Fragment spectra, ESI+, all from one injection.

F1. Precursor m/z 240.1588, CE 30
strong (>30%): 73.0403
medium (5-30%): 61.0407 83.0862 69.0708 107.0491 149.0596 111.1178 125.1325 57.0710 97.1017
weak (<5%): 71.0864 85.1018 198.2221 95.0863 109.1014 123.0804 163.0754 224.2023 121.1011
Ion C13H22NO3+, likely [M+NH4]+ of C13H18O3; structure open. Some main peaks are unassigned, so the spectrum may be mixed. Observed at 746 s.

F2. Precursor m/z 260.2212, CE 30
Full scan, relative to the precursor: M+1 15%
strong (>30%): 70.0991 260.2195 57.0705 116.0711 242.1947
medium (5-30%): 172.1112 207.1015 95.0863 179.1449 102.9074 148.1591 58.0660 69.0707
Small ions: 116.0711 C5H10NO2+, 57.0705 C4H9+. Observed at 747 s.

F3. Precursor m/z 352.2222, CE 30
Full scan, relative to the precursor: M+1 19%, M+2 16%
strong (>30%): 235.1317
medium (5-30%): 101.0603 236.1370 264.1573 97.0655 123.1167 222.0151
Tentative formulas, best first: C18H30N3O4+, score 0.52. Top candidate: [M+H]+ of C18H29N3O4. Assuming C18H30N3O4+: peaks explained: 123.1167 C9H15+, 101.0603 C5H9O2+, 97.0655 C6H9O+. Observed at 750 s.

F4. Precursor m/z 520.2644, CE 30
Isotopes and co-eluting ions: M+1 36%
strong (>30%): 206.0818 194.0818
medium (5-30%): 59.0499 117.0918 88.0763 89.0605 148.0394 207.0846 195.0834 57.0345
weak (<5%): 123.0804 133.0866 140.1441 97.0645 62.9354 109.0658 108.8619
Small ions: 148.0394 C8H6NO2+, 117.0918 C6H13O2+, 89.0605 C4H9O2+, 88.0763 C4H10NO+. Tentative formulas, best first: C26H38N3O8+, score 0.38; C27H42N3O3S2+, score 0.17. Observed at 745 s.

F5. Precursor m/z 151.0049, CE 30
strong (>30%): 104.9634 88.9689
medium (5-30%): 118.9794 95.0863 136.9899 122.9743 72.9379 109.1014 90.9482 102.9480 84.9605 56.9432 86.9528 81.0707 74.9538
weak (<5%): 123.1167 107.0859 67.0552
Reads as inorganic or metal-containing ion. Observed at 748 s.

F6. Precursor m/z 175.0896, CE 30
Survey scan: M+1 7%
strong (>30%): 88.0222 [C3H6NS+ (loss of C4H9NO)] 130.0327 [C5H8NOS+ (loss of C2H7N)]
medium (5-30%): 175.0897 [C7H15N2OS+ precursor] 117.9801 114.9571 113.9642 115.9644 72.9379 116.9719
weak (<5%): 147.0805 132.9672 141.9583 98.9601 161.9689 90.9482
Ion C7H15N2OS+, likely [M+H]+ of C7H14N2OS; structure open. Observed at 749 s.
Candidates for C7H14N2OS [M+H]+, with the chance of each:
  N,N-dimethylmorpholine-4-carbothioamide, CN(C)C(=S)N1CCOCC1, p=36%
  something else, p=64%

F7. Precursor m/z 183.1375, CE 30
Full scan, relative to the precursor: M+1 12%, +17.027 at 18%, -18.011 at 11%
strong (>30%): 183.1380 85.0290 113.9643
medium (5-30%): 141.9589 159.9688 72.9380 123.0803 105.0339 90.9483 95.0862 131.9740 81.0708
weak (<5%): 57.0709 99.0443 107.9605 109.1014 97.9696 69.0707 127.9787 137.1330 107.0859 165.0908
Ion C11H19O2+, likely [M+H]+ of C11H18O2; structure open. Observed at 754 s.

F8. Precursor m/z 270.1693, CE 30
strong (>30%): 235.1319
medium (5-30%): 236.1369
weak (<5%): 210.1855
Ion C14H24NO4+, likely [M+NH4]+ of C14H20O4; structure open. Observed at 751 s.

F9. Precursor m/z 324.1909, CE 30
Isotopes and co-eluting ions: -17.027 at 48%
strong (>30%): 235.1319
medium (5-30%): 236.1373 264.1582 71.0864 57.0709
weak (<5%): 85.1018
Tentative formulas, best first: C16H26N3O4+, score 0.22. Observed at 749 s.

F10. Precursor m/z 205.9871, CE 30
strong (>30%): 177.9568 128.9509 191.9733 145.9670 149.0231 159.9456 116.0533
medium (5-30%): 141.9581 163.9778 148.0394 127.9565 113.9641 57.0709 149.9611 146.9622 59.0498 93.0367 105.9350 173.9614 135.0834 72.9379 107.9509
Reads as inorganic or metal-containing ion. Observed at 747 s.

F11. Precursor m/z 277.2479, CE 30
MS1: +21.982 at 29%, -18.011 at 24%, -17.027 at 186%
strong (>30%): 235.1694 57.0705 [C4H9+] 95.0863 [C7H11+]
medium (5-30%): 81.0707 [C6H9+] 83.0862 [C6H11+] 123.0804 [C8H11O+] 55.9858 132.0515
Ion formula probably C14H33N2O3+. Another ion of the same compound would help confirm this. Observed at 749 s.

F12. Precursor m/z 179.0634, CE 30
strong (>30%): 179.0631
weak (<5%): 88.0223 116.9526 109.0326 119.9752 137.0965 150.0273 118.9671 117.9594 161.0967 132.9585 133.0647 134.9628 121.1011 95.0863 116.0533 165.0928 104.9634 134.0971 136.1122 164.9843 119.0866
No confident match or formula. Observed at 746 s.

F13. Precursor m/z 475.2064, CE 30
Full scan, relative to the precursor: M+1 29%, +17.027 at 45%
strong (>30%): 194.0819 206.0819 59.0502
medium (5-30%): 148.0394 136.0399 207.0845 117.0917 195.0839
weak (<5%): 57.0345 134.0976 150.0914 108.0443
Small ions: 148.0394 C8H6NO2+, 117.0917 C6H13O2+. Observed at 754 s.

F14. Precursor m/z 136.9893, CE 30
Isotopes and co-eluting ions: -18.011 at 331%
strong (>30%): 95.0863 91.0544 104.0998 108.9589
Probably not a sample metabolite as such: iron adduct ion, FeC2H9O3+. A better scan would help confirm this. Observed at 752 s.

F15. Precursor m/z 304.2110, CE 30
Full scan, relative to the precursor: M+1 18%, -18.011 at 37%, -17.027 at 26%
strong (>30%): 111.1176 [C8H15+] 223.1685 205.1592 [C14H21O+ (loss of CH9NO4)] 69.0707 [C5H9+]
medium (5-30%): 187.1494 [C14H19+] 113.0603 [C6H9O2+] 251.1626 139.1113 [C9H15O+] 72.0649 88.0763 [C4H10NO+] 169.0871 109.1014 [C8H13+] 97.0655 [C6H9O+] 101.0603 [C5H9O2+] 83.0862 [C6H11+] 99.0444 [C5H7O2+] 115.0823
Ion formula probably C15H30NO5+. A better scan would help confirm this. Observed at 748 s.

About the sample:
Species: Homo sapiens
Mass spectrometer: Agilent 6545 QTOF
Preparation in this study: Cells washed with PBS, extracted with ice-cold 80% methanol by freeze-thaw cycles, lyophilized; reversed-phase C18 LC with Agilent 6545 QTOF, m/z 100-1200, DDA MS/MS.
This injection: material: breast cancer cells; extract: 80% methanol; strain: MDA-MB-231; genotype: control (empty vector); chromatography: Reversed phase; Agilent InfityLab Poroshell 120 SB-C18 (100 x 2.1mm, 2.7um)
Title: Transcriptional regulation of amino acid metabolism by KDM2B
